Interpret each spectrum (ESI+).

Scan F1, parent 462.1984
291.0858(77)|283.1747(212) C12H27O7+|283.1180(85) C14H19O6+|265.1071(292) C14H17O5+|261.1096(69)|
247.0965(101) C14H15O4+|235.0965(346) C13H15O4+|205.0863(257) C12H13O3+|187.0752(81) C12H11O2+|173.0596(85) C11H9O2+|
167.0704(376) C9H11O3+|139.0388(168) C7H7O3+|133.0858(174) C6H13O3+|133.0649(448) C9H9O+|129.0546(1000) C6H9O3+|
123.0440(81) C7H7O2+|99.0443(238) C5H7O2+|97.0284(54) C5H5O2+|89.0599(311) C4H9O2+|85.0286(129) C4H5O2+|
81.0338(275) C5H5O+|69.0339(244) C4H5O+
Interpretation: Ion C20H32NO11+, likely [M+NH4]+ of C20H28O11; structure open. (p = 0.80). Observed at 85 s.

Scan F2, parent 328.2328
328.2329(76) precursor|284.1784(151)|283.1750(924) C12H27O7+ (loss of C2H7N)|239.1494(35)|195.1227(44) C8H19O5+|
178.1157(24)|177.1124(220) C8H17O4+|134.0893(43)|133.0860(676) C6H13O3+|90.0632(49)|
89.0599(1000) C4H9O2+
Interpretation: [M+NH4]+ of C14H30O7; best candidate, uncertain: CCOCCOCCOCCOCCOCCOCCO. Likely class: Organooxygen compounds. (p = 0.63). Observed at 90 s.
Chance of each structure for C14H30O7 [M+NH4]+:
  CCOCCOCCOCCOCCOCCOCCO, p=0.63
  other, p=0.37

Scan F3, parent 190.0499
190.0499(979) precursor|173.0814(139)|168.0725(78)|167.9771(234)|163.0584(96)|
162.0550(1000) C9H8NO2+ (loss of CO)|159.0672(83)|155.0701(45)|150.0622(40)|149.0959(60)|
149.0121(33)|139.9822(137)|137.0598(78)|131.0853(39)|127.0754(40)|
125.0962(32)|116.9662(74)|111.0441(31)|107.0856(39)|105.9630(64)|
87.0441(42)|81.0700(47)
Interpretation: Likely Kynurenic acid, O=C(O)c1cc(=O)c2ccccc2[nH]1 (C10H7NO3, [M+H]+). Likely class: Quinolines and derivatives. (p = 0.78). Observed at 84 s.
Chance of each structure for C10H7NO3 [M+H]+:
  Kynurenic acid, O=C(O)c1cc(=O)c2ccccc2[nH]1, p=0.78
  other, p=0.22

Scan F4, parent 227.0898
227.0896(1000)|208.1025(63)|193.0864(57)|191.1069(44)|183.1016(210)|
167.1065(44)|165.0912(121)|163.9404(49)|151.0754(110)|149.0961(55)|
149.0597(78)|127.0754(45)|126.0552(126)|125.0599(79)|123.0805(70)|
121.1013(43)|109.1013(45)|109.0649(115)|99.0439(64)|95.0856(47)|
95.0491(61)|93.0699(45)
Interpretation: Low-mass fragments fit 121.1013 C9H13+, 109.1013 C8H13+, 95.0856 C7H11+, 93.0699 C7H9+. Formula: undetermined. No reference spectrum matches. Observed at 86 s.

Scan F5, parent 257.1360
257.1358(1000) precursor|239.1490(95)|239.1258(70) C11H20NaO4+ (loss of H2O)|221.1186(35)|212.0371(57)|
179.1070(35) C11H15O2+ (loss of H7NaO3)|177.0911(22)|168.1213(36)|151.0751(39) C9H11O2+|140.0681(36)|
133.0860(117) C6H13O3+|123.0801(34) C8H11O+|121.0646(46) C8H9O+|113.9637(41)|111.0803(65) C7H11O+|
109.0647(59) C7H9O+|99.0441(69) C5H7O2+|98.9841(21)|97.0648(43) C6H9O+|95.0854(37) C7H11+|
95.0492(54) C6H7O+|89.0598(217) C4H9O2+
Interpretation: Tentative composition C11H22NaO5+. A better scan would help confirm this. (p = 0.72). Observed at 85 s.

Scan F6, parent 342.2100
325.0918(81)|297.1541(232) C12H25O8+ (loss of C2H7N)|269.1602(28)|251.1486(34)|199.0603(45)|
181.0497(1000) C9H9O4+|177.1124(55) C8H17O4+|175.0965(35)|163.0756(299) C10H11O2+|155.0704(53) C8H11O3+|
147.0655(30)|140.0468(58)|133.0862(106) C6H13O3+|131.0704(69) C6H11O3+|109.0286(41) C6H5O2+|
105.0337(149) C7H5O+|103.0391(224) C4H7O3+|89.0599(192) C4H9O2+|87.0443(122) C4H7O2+|85.0287(39)|
81.0338(68) C5H5O+|69.0338(34)
Interpretation: Ion C14H32NO8+, likely [M+NH4]+ of C14H28O8; structure open. (p = 0.86). Observed at 92 s.
Chance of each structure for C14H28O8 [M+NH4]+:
  CCOC(=O)COCCOCCOCCOCCOCCO, p=0.12
  other, p=0.88

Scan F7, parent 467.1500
467.1522(1000) precursor|306.1039(17)|305.1584(75)|305.1004(94) C14H18NaO6+|304.0906(75) C14H17NaO6+•|
291.0856(90)|267.1203(157) C12H20NaO5+|225.1104(68) C10H18NaO4+|225.0893(13) C13H14NaO2+|223.0938(121) C10H16NaO4+|
185.0421(53) C6H10NaO5+|165.0551(18) C9H9O3+|143.9834(15)|140.0682(30)|139.0390(116) C7H7O3+|
123.0441(76) C7H7O2+|74.0596(11)|57.9073(12)
Interpretation: Tentative composition C20H28NaO11+. A better scan would help confirm this. (p = 0.71). Observed at 85 s.

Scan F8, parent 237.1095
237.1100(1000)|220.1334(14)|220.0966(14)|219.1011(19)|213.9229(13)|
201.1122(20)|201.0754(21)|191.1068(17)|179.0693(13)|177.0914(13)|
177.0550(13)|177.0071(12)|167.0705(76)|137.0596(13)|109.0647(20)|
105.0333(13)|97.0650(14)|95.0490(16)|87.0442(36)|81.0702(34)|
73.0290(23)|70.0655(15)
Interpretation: Low-mass fragments fit 87.0442 C4H7O2+, 81.0702 C6H9+, 73.0290 C3H5O2+, 70.0655 C4H8N+. Often a marker: 70.0655 (proline immonium); isomers are possible. Formula: undetermined. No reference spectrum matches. Observed at 92 s.

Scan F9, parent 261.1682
243.0545(127)|233.0694(118)|227.1278(207) C12H19O4+ (loss of CH6O)|215.0593(246)|209.1173(263) C12H17O3+ (loss of CH8O2)|
203.0590(174)|167.1066(119) C10H15O2+ (loss of C3H10O3)|153.0911(720)|151.0752(234)|149.0962(218) C10H13O+|
139.0388(115) C7H7O3+|134.9963(182)|127.0754(267) C7H11O2+|123.0804(202) C8H11O+|116.9858(236)|
109.0649(330) C7H9O+|99.0802(147) C6H11O+|99.0442(250) C5H7O2+|98.9754(279)|95.0492(1000) C6H7O+|
83.0492(143) C5H7O+|81.0700(114) C6H9+
Interpretation: Tentative composition C13H25O5+. (p = 0.61). Observed at 85 s.

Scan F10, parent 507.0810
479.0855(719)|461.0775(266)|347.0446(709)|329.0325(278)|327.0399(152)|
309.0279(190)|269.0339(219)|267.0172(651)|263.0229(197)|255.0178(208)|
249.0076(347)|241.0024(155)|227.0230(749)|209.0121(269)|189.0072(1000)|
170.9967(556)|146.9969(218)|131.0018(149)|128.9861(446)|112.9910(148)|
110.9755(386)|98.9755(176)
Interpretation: Reads as metal adduct ion. (p = 0.75). Observed at 87 s.

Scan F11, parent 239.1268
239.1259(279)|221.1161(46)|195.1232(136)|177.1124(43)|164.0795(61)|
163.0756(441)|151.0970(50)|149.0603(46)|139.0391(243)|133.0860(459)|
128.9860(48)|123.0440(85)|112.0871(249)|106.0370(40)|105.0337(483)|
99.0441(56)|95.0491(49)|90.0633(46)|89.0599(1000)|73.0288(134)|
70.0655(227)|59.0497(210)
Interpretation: Low-mass fragments fit 89.0599 C4H9O2+, 73.0288 C3H5O2+, 70.0655 C4H8N+, 59.0497 C3H7O+. Often a marker: 89.0599 (polyethylene glycol unit), 70.0655 (proline immonium); isomers are possible. Formula: undetermined. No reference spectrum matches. Observed at 88 s.

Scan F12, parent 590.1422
441.0894(178)|432.1087(78)|431.1057(355)|333.0898(348)|312.0994(64)|
298.0525(335)|259.0715(132)|241.0312(790)|219.0771(79) C11H11N2O3+|201.0658(484)|
195.0259(216)|191.0813(136) C10H11N2O2+|177.9995(162)|177.0331(294)|173.0711(133) C10H9N2O+|
160.0433(221) C6H10NO2S+|151.9836(366)|146.0604(67) C9H8NO+|139.0392(516) C7H7O3+|132.0803(112) C9H10N+|
122.0270(341) C3H8NO2S+|106.0652(1000) C7H8N+
Interpretation: Ion C22H32N5O8S3+, likely [M+H]+ of C22H31N5O8S3; structure open. (p = 0.80). Observed at 94 s.
Chance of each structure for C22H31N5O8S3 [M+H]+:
  CC1(C)SC(C(NC(=O)C(N)c2ccccc2)C(=O)NC(CSSCC(N)C(=O)O)C(=O)O)NC1C(=O)O (in silico), p=0.21
  other, p=0.79

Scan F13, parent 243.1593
225.1487(115) C13H21O3+ (loss of H2O)|207.1377(261) C13H19O2+ (loss of 2 H2O)|207.1021(114)|165.0916(113) C10H13O2+ (loss of C3H10O2)|153.0912(393) C9H13O2+ (loss of C4H10O2)|
149.0963(491) C10H13O+ (loss of C3H10O3)|141.0909(149) C8H13O2+|139.0390(126)|127.0755(138) C7H11O2+|125.0962(134) C8H13O+|
123.0804(345) C8H11O+|121.1014(142) C9H13+|119.0855(125) C9H11+|109.0649(349) C7H9O+|107.0856(129) C8H11+|
99.0805(135) C6H11O+|99.0441(384) C5H7O2+|97.0649(120) C6H9O+|95.0492(1000) C6H7O+|83.0495(111) C5H7O+|
81.0702(109) C6H9+|71.0495(123) C4H7O+
Interpretation: Ion C13H23O4+, likely [M+H]+ of C13H22O4; structure open. (p = 0.90). Observed at 85 s.

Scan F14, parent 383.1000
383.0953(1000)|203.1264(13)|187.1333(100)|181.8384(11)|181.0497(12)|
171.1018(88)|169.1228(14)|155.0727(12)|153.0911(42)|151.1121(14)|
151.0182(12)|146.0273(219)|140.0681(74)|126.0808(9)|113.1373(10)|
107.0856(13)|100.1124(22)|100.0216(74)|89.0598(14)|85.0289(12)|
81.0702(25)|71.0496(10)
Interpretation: Low-mass fragments fit 169.1228 C10H17O2+, 107.0856 C8H11+, 100.1124 C6H14N+, 89.0598 C4H9O2+, 85.0289 C4H5O2+, 81.0702 C6H9+. Formula: undetermined. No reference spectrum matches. Observed at 91 s.

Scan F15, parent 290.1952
273.1249(21)|259.1150(263)|255.1217(51)|237.1115(74)|209.1175(130) C12H17O3+ (loss of C2H11NO2)|
207.0659(80)|191.1065(35)|179.0700(45)|167.1068(34)|165.0548(174)|
163.0392(39)|161.0598(55)|151.0756(164) C9H11O2+|149.0963(36)|147.0443(152) C9H7O2+|
139.0391(1000) C7H7O3+|125.0599(49) C7H9O2+|123.0441(522) C7H7O2+|109.0649(43) C7H9O+|95.0493(66) C6H7O+
Interpretation: Tentative composition C14H28NO5+. A better scan would help confirm this. (p = 0.73). Observed at 83 s.

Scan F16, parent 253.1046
253.1047(1000) precursor|227.0230(27)|219.1224(33)|209.1386(41)|200.0371(29)|
193.0844(16) C9H14NaO3+ (loss of C2H4O2)|184.0968(89)|183.0302(26)|151.0965(27) C6H15O4+|146.9964(33)|
140.0424(32)|139.0390(144) C7H7O3+|131.0705(66) C6H11O3+|128.9856(27)|123.0440(29) C7H7O2+|
106.0653(31)|104.1069(60)|99.0442(15) C5H7O2+|95.0855(16) C7H11+|89.0598(25) C4H9O2+|
87.0443(301) C4H7O2+|73.0287(16) C3H5O2+
Interpretation: Ion C11H18NaO5+, likely [M+Na]+ of C11H18O5; structure open. A better scan would help confirm this. (p = 0.87). Observed at 84 s.

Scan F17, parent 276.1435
276.1451(97) precursor|249.0415(89)|241.1069(84) C12H17O5+ (loss of H2O + NH3)|235.1698(106)|231.1424(166)|
231.0315(91)|230.1389(1000) C11H20NO4+ (loss of CH2O2)|223.0966(95) C12H15O4+ (loss of 2 H2O + NH3)|219.0319(112)|217.0159(89)|
201.0209(166)|195.1017(73) C11H15O3+ (loss of CH7NO3)|189.0204(138)|159.1015(82) C8H15O3+|130.0863(806) C6H12NO2+|
102.0914(299) C5H12NO+|101.0597(118) C5H9O2+|99.0805(277) C6H11O+|95.0493(75) C6H7O+|84.0810(870) C5H10N+|
74.0968(76) C4H12N+|73.0287(87) C3H5O2+
Interpretation: Ion C12H22NO6+, likely [M+H]+ of C12H21NO6; structure open. Likely class: Carboxylic acids and derivatives. (p = 0.85). Observed at 84 s.

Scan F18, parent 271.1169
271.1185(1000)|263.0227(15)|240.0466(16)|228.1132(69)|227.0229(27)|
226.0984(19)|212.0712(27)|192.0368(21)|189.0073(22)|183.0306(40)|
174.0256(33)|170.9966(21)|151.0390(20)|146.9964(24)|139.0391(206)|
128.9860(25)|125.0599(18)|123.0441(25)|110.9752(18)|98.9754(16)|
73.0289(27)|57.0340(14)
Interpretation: Tentative composition C13H19O6+. A better scan would help confirm this. Observed at 90 s.

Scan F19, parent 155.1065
155.1068(541) precursor|137.0962(175) C9H13O+ (loss of H2O)|137.0598(57)|131.9743(378)|119.0859(50) C9H11+ (loss of 2 H2O)|
113.9638(1000)|113.0962(50) C7H13O+ (loss of C2H2O)|109.1013(179) C8H13+ (loss of CH2O2)|109.0649(153) C7H9O+ (loss of C2H6O)|99.0442(512) C5H7O2+ (loss of C4H8)|
97.0649(532) C6H9O+ (loss of C3H6O)|96.0525(66)|95.0856(339) C7H11+ (loss of C2H4O2)|95.0492(277) C6H7O+ (loss of C3H8O)|93.0700(153) C7H9+ (loss of C2H6O2)|
90.9478(143)|85.0650(99) C5H9O+ (loss of C4H6O)|81.0701(98) C6H9+ (loss of C3H6O2)|72.9375(412)|71.0495(185) C4H7O+ (loss of C5H8O)|
69.0703(50) C5H9+ (loss of C4H6O2)|67.0547(142) C5H7+ (loss of C4H8O2)
Interpretation: Ion C9H15O2+, likely [M+H]+ of C9H14O2; structure open. (p = 0.85). Observed at 86 s.

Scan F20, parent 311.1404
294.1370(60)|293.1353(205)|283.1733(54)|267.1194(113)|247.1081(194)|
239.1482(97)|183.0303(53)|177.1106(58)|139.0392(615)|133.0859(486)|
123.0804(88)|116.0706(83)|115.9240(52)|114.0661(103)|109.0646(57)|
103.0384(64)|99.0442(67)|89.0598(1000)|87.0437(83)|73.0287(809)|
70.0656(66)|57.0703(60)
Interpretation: Low-mass fragments fit 116.0706 C5H10NO2+, 103.0384 C4H7O3+, 89.0598 C4H9O2+, 87.0437 C4H7O2+, 73.0287 C3H5O2+, 70.0656 C4H8N+, 57.0703 C4H9+. Often a marker: 89.0598 (polyethylene glycol unit); isomers are possible. Formula: undetermined. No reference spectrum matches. Observed at 85 s.

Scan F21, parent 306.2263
243.1594(292) C13H23O4+ (loss of C2H9NO)|226.1525(109)|225.1489(540) C13H21O3+ (loss of C2H11NO2)|207.1387(285) C13H19O2+ (loss of C2H13NO3)|189.0697(179)|
175.0869(145)|171.1016(273)|154.0946(64)|153.0911(1000) C9H13O2+|149.0964(199) C10H13O+|
147.0917(134)|141.0909(62) C8H13O2+|127.0753(64) C7H11O2+|123.0807(133) C8H11O+|109.0650(181) C7H9O+|
106.0654(100)|101.0598(105) C5H9O2+|99.0804(56) C6H11O+|99.0442(220) C5H7O2+|95.0492(667) C6H7O+|
87.0443(263) C4H7O2+|83.0494(127) C5H7O+
Interpretation: Tentative composition C15H32NO5+. (p = 0.69). Observed at 84 s.

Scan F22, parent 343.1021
325.0919(60) C15H17O8+ (loss of H2O)|283.1751(147)|199.0602(42) C9H11O5+|182.0532(102)|181.0498(1000) C9H9O4+|
177.1123(52)|163.0756(116) C10H11O2+|155.0705(52) C8H11O3+|140.0469(62)|133.0861(169) C6H13O3+|
109.0286(41) C6H5O2+|105.0337(77) C7H5O+|103.0392(27)|97.0287(24)|89.0599(271) C4H9O2+|
87.0443(48) C4H7O2+|85.0286(45) C4H5O2+|81.0338(77) C5H5O+|69.0339(33)
Interpretation: Tentatively COc1cc(C(=O)OCC2OC(O)C(O)C(O)C2O)cc(OC)c1O or a related isomer (C15H20O10, [M+H-H2O]+). (p = 0.51). Observed at 91 s.
Chance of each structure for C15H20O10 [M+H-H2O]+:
  COc1cc(C(=O)OCC2OC(O)C(O)C(O)C2O)cc(OC)c1O, p=0.38
  Benzoic acid + 1O, 2MeO, O-Hex, COc1cc(C(=O)OC2OC(CO)C(O)C(O)C2O)cc(OC)c1O, p=0.09
  other, p=0.53

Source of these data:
Source: Homo sapiens
MS platform: Q Exactive
Time: day 6
Extract: ethanol-water (9:1)
Material: feces
Method: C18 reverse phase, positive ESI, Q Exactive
